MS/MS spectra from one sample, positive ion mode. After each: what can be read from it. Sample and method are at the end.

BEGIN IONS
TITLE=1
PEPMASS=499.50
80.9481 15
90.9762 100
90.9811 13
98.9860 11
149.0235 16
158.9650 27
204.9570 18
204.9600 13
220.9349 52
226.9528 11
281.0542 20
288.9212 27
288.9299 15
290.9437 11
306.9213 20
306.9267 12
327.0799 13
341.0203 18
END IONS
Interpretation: Reads as inorganic or metal-containing ion. Observed at 1.3 min.

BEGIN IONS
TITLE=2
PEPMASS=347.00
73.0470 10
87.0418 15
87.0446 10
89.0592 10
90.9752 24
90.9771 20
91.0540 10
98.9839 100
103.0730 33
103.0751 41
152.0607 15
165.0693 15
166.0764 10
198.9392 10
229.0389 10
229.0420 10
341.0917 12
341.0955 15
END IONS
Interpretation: Reads as inorganic or metal-containing ion. A better scan would help confirm this. Observed at 1.3 min.

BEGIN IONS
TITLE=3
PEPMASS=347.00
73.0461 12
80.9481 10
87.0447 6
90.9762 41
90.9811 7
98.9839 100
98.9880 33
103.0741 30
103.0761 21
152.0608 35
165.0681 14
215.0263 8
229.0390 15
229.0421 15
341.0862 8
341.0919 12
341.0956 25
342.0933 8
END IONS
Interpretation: Reads as inorganic or metal-containing ion. A better scan would help confirm this. Observed at 1.3 min.

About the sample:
Species named by the depositors: Water
Preparation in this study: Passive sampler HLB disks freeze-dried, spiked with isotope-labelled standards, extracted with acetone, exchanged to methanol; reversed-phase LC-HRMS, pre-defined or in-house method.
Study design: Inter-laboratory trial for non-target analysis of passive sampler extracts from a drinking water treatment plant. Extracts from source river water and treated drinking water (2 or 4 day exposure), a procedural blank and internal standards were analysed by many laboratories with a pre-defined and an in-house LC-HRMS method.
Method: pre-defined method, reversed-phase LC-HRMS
Material: drinking water passive sampler extract
